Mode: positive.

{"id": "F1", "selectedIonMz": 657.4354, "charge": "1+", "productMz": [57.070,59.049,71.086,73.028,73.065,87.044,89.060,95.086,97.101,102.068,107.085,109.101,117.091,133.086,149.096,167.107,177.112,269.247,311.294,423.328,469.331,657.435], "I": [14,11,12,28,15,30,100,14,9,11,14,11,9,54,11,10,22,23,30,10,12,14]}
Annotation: Ion formula probably C39H61O8+. This spectrum alone may not be enough to confirm it. It comes off at 474 s.
Peak assignments: 657.435: C39H61O8+ precursor; 469.331: C30H45O4+; 311.294: C20H39O2+; 269.247: C17H33O2+; 167.107: C10H15O2+; 149.096: C10H13O+; 117.091: C6H13O2+; 109.101: C8H13+; 107.085: C8H11+; 97.101: C7H13+; 95.086: C7H11+; 87.044: C4H7O2+; 73.065: C4H9O+; 73.028: C3H5O2+; 71.086: C5H11+; 59.049: C3H7O+; 57.070: C4H9+
Candidates for C39H60O8 [M+H]+, with the chance of each: 0.26 CC(C)(C)c1cc(CCC(=O)OCC(CO)(CO)COC(=O)CCc2cc(C(C)(C)C)c(O)c(C(C)(C)C)c2)cc(C(C)(C)C)c1O; 0.74 other

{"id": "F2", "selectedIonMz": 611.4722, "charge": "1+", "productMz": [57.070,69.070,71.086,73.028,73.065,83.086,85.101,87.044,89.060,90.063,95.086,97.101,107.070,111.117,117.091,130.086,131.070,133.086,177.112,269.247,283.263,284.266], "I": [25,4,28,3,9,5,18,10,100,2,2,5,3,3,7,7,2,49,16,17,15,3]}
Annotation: [M+H]+ of C32H66O10; a weak lead is CCCCCCCCCCCCCCOCCOCCOCCOCCOCCOCCOCCOCCOCCO or something close to it. It comes off at 480 s.
Peak assignments: 283.263: C18H35O2+; 269.247: C17H33O2+; 177.112: C8H17O4+; 133.086: C6H13O3+; 117.091: C6H13O2+; 97.101: C7H13+; 89.060: C4H9O2+; 87.044: C4H7O2+; 85.101: C6H13+; 83.086: C6H11+; 73.065: C4H9O+; 71.086: C5H11+; 57.070: C4H9+
Candidates for C32H66O10 [M+H]+, with the chance of each: 0.54 CCCCCCCCCCCCCCOCCOCCOCCOCCOCCOCCOCCOCCOCCO; 0.46 other

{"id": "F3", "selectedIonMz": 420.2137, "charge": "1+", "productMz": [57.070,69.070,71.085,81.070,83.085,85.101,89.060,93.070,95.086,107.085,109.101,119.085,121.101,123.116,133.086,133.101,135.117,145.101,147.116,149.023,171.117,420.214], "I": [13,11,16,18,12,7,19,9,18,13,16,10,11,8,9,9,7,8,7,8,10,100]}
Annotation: [M+Na]+ of C24H31NO4; best candidate, uncertain: Diethylamino hydroxybenzoyl hexyl benzoate, CCCCCCOC(=O)c1ccccc1C(=O)c1ccc(N(CC)CC)cc1O. This ion alone may not settle the call. It comes off at 471 s.
Peak assignments: 420.214: C24H31NNaO4+ precursor; 171.117: C13H15+; 149.023: C8H5O3+; 147.116: C11H15+; 145.101: C11H13+; 135.117: C10H15+; 133.101: C10H13+; 123.116: C9H15+; 121.101: C9H13+; 119.085: C9H11+; 109.101: C8H13+; 107.085: C8H11+; 95.086: C7H11+; 93.070: C7H9+; 85.101: C6H13+; 83.085: C6H11+; 81.070: C6H9+; 71.085: C5H11+; 69.070: C5H9+; 57.070: C4H9+

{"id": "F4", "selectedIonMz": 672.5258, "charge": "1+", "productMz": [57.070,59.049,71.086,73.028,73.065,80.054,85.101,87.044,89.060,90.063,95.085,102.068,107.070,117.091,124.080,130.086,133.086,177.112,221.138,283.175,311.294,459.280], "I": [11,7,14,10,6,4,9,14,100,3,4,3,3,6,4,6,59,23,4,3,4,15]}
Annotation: Ion C34H74NO11+, likely [M+NH4]+ of C34H70O11; structure open. It comes off at 472 s.
Peak assignments: 459.280: C20H43O11+; 177.112: C8H17O4+; 133.086: C6H13O3+; 117.091: C6H13O2+; 89.060: C4H9O2+; 87.044: C4H7O2+; 85.101: C6H13+; 73.065: C4H9O+; 73.028: C3H5O2+; 71.086: C5H11+; 59.049: C3H7O+; 57.070: C4H9+
Candidates for C34H70O11 [M+NH4]+, with the chance of each: 0.28 CCCCCCCCCCCCCCOCCOCCOCCOCCOCCOCCOCCOCCOCCOCCO; 0.05 CCCCCCCCCCCCC(C)OCCOCCOCCOCCOCCOCCOCCOCCOCCOCCO (in silico); 0.67 other

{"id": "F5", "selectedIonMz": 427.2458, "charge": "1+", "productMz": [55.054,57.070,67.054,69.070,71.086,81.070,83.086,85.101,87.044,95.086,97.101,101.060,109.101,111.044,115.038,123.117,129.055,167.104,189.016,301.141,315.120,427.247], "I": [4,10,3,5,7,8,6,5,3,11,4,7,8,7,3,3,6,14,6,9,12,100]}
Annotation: Ion C24H36NaO5+, likely [M+Na]+ of C24H36O5; structure open. Class: Benzene and substituted derivatives. A better scan would help confirm this. It comes off at 475 s.
Peak assignments: 427.247: C24H36NaO5+ precursor; 315.120: C16H20NaO5+; 301.141: C16H22NaO4+; 189.016: C8H6NaO4+; 167.104: C8H16NaO2+; 129.055: C6H9O3+; 123.117: C9H15+; 115.038: C5H7O3+; 111.044: C6H7O2+; 109.101: C8H13+; 101.060: C5H9O2+; 97.101: C7H13+; 95.086: C7H11+; 87.044: C4H7O2+; 85.101: C6H13+; 83.086: C6H11+; 81.070: C6H9+; 71.086: C5H11+; 69.070: C5H9+; 67.054: C5H7+; 57.070: C4H9+; 55.054: C4H7+
Candidates for C24H36O5 [M+Na]+, with the chance of each: 0.07 CCCCC(CC)COC(=O)c1ccccc1C(=O)OCC(CC)CCC(C)=O (in silico); 0.04 2-O-octanoyl 1-O-octyl benzene-1,2-dicarboxylate, CCCCCCCCOC(=O)c1ccccc1C(=O)OC(=O)CCCCCCC; 0.89 other

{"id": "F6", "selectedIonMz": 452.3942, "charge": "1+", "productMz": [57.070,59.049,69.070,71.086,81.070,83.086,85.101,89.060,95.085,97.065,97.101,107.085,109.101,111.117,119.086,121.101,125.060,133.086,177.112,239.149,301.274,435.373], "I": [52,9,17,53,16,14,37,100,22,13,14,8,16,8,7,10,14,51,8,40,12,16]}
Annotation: [M+NH4]+ of C24H50O6; a weak lead is CCCCCCCCCCCCCCOCCOCCOCCOCCOCCO or something close to it. Class: Organooxygen compounds. It comes off at 477 s.
Peak assignments: 239.149: C10H23O6+; 125.060: C7H9O2+; 121.101: C9H13+; 119.086: C9H11+; 111.117: C8H15+; 109.101: C8H13+; 107.085: C8H11+; 97.101: C7H13+; 97.065: C6H9O+; 95.085: C7H11+; 85.101: C6H13+; 83.086: C6H11+; 81.070: C6H9+; 71.086: C5H11+; 69.070: C5H9+; 59.049: C3H7O+; 57.070: C4H9+
Candidates for C24H50O6 [M+NH4]+, with the chance of each: 0.50 CCCCCCCCCCCCCCOCCOCCOCCOCCOCCO; 0.50 other

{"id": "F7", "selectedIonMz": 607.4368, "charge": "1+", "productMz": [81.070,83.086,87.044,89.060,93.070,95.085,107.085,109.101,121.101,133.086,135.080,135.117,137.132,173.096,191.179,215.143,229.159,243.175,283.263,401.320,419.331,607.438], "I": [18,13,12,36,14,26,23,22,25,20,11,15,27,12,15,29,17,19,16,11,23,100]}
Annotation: Low-mass fragments fit 137.132 C10H17+, 135.117 C10H15+, 135.080 C9H11O+, 133.086 C6H13O3+, 121.101 C9H13+, 109.101 C8H13+, 107.085 C8H11+, 95.085 C7H11+, 93.070 C7H9+, 89.060 C4H9O2+, 87.044 C4H7O2+, 83.086 C6H11+, 81.070 C6H9+. Possible markers: 133.086 (polyethylene glycol unit), 89.060 (polyethylene glycol unit). It comes off at 478 s.

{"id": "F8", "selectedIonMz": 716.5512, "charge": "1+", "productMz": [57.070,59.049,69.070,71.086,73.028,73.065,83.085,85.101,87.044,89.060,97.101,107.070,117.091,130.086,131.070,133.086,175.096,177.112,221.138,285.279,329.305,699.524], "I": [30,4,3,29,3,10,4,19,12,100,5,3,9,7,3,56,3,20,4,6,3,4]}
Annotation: [M+NH4]+ of C36H74O12; a weak lead is CCCCCCCCCCCCCCOCCOCCOCCOCCOCCOCCOCCOCCOCCOCCOCCO or something close to it. Class: Organooxygen compounds. It comes off at 475 s.
Peak assignments: 285.279: C18H37O2+; 221.138: C10H21O5+; 177.112: C8H17O4+; 133.086: C6H13O3+; 117.091: C6H13O2+; 97.101: C7H13+; 89.060: C4H9O2+; 87.044: C4H7O2+; 85.101: C6H13+; 83.085: C6H11+; 73.065: C4H9O+; 71.086: C5H11+; 57.070: C4H9+
Candidates for C36H74O12 [M+NH4]+, with the chance of each: 0.55 CCCCCCCCCCCCCCOCCOCCOCCOCCOCCOCCOCCOCCOCCOCCOCCO; 0.45 other

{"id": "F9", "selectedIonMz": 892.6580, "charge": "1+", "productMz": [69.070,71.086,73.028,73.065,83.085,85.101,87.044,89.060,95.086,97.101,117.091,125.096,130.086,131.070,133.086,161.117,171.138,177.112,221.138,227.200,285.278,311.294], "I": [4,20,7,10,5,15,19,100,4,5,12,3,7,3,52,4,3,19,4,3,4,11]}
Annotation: [M+NH4]+ of C44H90O16; a weak lead is CCCCCCCCCCCCCCOCCOCCOCCOCCOCCOCCOCCOCCOCCOCCOCCOCCOCCOCCOCCO or something close to it. It comes off at 473 s.
Peak assignments: 311.294: C20H39O2+; 285.278: C18H37O2+; 177.112: C8H17O4+; 133.086: C6H13O3+; 117.091: C6H13O2+; 97.101: C7H13+; 95.086: C7H11+; 89.060: C4H9O2+; 87.044: C4H7O2+; 85.101: C6H13+; 83.085: C6H11+; 73.065: C4H9O+; 73.028: C3H5O2+; 71.086: C5H11+
Candidates for C44H90O16 [M+NH4]+, with the chance of each: 0.33 CCCCCCCCCCCCCCOCCOCCOCCOCCOCCOCCOCCOCCOCCOCCOCCOCCOCCOCCOCCO; 0.67 other

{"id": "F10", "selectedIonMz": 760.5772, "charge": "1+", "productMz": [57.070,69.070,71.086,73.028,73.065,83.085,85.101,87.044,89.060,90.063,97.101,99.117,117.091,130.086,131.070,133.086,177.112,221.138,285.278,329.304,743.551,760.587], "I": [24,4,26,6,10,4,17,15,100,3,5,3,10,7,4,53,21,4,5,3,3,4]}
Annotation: [M+NH4]+ of C38H78O13; a weak lead is CCCCCCCCCCCCCCOCCOCCOCCOCCOCCOCCOCCOCCOCCOCCOCCOCCO or something close to it. Class: Organooxygen compounds. It comes off at 474 s.
Peak assignments: 285.278: C18H37O2+; 221.138: C10H21O5+; 177.112: C8H17O4+; 133.086: C6H13O3+; 117.091: C6H13O2+; 97.101: C7H13+; 89.060: C4H9O2+; 87.044: C4H7O2+; 85.101: C6H13+; 73.065: C4H9O+; 73.028: C3H5O2+; 71.086: C5H11+; 57.070: C4H9+
Candidates for C38H78O13 [M+NH4]+, with the chance of each: 0.53 CCCCCCCCCCCCCCOCCOCCOCCOCCOCCOCCOCCOCCOCCOCCOCCOCCO; 0.47 other

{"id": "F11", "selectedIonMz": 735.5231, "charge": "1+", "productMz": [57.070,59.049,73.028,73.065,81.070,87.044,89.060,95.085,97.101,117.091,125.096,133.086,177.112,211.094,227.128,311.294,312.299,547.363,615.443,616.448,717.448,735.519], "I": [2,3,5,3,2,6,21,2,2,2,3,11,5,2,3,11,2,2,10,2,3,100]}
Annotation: Ion formula probably C37H76NaO12+. A better scan would help confirm this. It comes off at 472 s.
Peak assignments: 735.519: C37H76NaO12+ precursor; 615.443: C32H64NaO9+; 311.294: C20H39O2+; 227.128: C12H19O4+; 177.112: C8H17O4+; 133.086: C6H13O3+; 125.096: C8H13O+; 117.091: C6H13O2+; 97.101: C7H13+; 95.085: C7H11+; 89.060: C4H9O2+; 87.044: C4H7O2+; 81.070: C6H9+; 73.065: C4H9O+; 73.028: C3H5O2+; 59.049: C3H7O+; 57.070: C4H9+
Candidates for C37H76O12 [M+Na]+, with the chance of each: 0.16 CCCCCCCCCCCCCCCOCCOCCOCCOCCOCCOCCOCCOCCOCCOCCOCCO; 0.84 other

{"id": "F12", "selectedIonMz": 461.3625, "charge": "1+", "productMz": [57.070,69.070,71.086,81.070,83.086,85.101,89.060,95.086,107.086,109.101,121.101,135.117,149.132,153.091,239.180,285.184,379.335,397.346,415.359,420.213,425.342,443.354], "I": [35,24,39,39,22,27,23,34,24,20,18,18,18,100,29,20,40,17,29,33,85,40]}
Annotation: Ion C29H49O4+, likely [M+H]+ of C29H48O4; structure open. Class: Steroids and steroid derivatives. It comes off at 477 s.
Peak assignments: 425.342: C29H45O2+; 397.346: C28H45O+; 379.335: C28H43+; 239.180: C18H23+; 153.091: C9H13O2+; 149.132: C11H17+; 135.117: C10H15+; 121.101: C9H13+; 109.101: C8H13+; 107.086: C8H11+; 95.086: C7H11+; 85.101: C6H13+; 83.086: C6H11+; 81.070: C6H9+; 71.086: C5H11+; 69.070: C5H9+; 57.070: C4H9+

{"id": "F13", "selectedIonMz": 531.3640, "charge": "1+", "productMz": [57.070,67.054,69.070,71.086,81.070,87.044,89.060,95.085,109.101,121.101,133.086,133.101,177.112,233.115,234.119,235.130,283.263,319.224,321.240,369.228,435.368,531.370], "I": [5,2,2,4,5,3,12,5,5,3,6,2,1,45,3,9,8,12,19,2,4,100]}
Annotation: Low-mass fragments fit 133.086 C6H13O3+, 121.101 C9H13+, 109.101 C8H13+, 95.085 C7H11+, 89.060 C4H9O2+, 87.044 C4H7O2+, 81.070 C6H9+, 71.086 C5H11+, 69.070 C5H9+, 67.054 C5H7+, 57.070 C4H9+. Possible markers: 89.060 (polyethylene glycol unit). It comes off at 472 s.

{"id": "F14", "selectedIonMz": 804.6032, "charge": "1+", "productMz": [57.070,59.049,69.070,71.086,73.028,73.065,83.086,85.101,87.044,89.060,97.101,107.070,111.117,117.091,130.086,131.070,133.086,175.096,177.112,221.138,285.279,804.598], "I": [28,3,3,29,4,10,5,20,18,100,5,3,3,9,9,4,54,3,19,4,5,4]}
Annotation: [M+NH4]+ of C40H82O14; a weak lead is CCCCCCCCCCCCCCOCCOCCOCCOCCOCCOCCOCCOCCOCCOCCOCCOCCOCCO or something close to it. It comes off at 472 s.
Peak assignments: 804.598: C40H86NO14+ precursor; 285.279: C18H37O2+; 177.112: C8H17O4+; 133.086: C6H13O3+; 131.070: C6H11O3+; 117.091: C6H13O2+; 97.101: C7H13+; 89.060: C4H9O2+; 87.044: C4H7O2+; 85.101: C6H13+; 83.086: C6H11+; 73.065: C4H9O+; 73.028: C3H5O2+; 71.086: C5H11+; 57.070: C4H9+
Candidates for C40H82O14 [M+NH4]+, with the chance of each: 0.51 CCCCCCCCCCCCCCOCCOCCOCCOCCOCCOCCOCCOCCOCCOCCOCCOCCOCCO; 0.49 other

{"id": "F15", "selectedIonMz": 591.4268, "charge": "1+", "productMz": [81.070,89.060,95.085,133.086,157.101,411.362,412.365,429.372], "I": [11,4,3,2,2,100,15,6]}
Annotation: Ion C35H59O7+, likely [M+H]+ of C35H58O7; structure open. It comes off at 477 s.
Peak assignments: 429.372: C29H49O2+; 411.362: C29H47O+; 81.070: C6H9+
Candidates for C35H58O7 [M+H]+, with the chance of each: 0.49 CCC(CCC(C)C1CCC2C3C(=O)C=C4CC(OC5OC(CO)C(O)C(O)C5O)CCC4(C)C3CCC12C)C(C)C; 0.51 other

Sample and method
Source given for the study: built environment
Acquired on: Q Exactive
Material: metal surface swab
Extract: 50% ethanol
Method: C18 positive ESI Q Exactive Plus
Surface location: elevator_floorButton
Setting: office building
Project: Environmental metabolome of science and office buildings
